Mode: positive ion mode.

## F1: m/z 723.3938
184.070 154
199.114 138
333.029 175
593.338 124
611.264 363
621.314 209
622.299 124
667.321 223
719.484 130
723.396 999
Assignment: Unknown. Observed at 493 s.

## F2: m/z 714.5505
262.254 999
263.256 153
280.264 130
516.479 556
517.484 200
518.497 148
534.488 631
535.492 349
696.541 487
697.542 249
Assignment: Mass differences fit H2O to 696.541. Tentatively the lipid HexCer 34:2;O3 (C40H75NO9, [M+H]+). Confidence 0.60. Observed at 494 s.

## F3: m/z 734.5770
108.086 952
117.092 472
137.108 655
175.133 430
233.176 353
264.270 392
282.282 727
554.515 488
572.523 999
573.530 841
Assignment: Mass differences fit C6H10O5 to 572.523, C6H12O6 to 554.515. Ion formula probably C40H80NO10+. A better scan would help confirm this. Observed at 495 s.

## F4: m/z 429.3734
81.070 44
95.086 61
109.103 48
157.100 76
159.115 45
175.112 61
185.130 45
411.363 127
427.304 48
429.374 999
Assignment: Mass differences fit H2O to 411.363. Ion formula C29H49O2+; adduct and structure open. Observed at 495 s.

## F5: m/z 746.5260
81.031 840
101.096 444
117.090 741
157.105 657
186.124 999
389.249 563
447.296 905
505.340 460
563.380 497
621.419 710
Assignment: By mass alone: 101.096 C6H13O+. Observed at 496 s.

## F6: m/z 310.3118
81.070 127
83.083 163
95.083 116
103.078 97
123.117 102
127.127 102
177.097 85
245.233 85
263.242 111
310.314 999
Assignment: By mass alone: 123.117 C9H15+, 81.070 C6H9+. Observed at 496 s.

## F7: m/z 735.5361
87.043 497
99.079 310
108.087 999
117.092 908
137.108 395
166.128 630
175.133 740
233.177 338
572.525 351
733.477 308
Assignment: By mass alone: 137.108 C8H13N2+, 117.092 C6H13O2+. Observed at 497 s.

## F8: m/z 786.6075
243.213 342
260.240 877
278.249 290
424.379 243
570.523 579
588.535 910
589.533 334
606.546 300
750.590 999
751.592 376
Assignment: No confident match or formula. Observed at 497 s.

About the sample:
Source: Homo sapiens
MS platform: maXis
Preparation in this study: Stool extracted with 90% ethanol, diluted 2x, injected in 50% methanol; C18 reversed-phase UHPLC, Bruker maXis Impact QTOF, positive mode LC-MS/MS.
Treatment: antibiotic use: <1 month
Clinical group: rotavirus vaccine non-responder
Extract: 90% ethanol
Cesarean delivery: No
Material: stool
Dataset: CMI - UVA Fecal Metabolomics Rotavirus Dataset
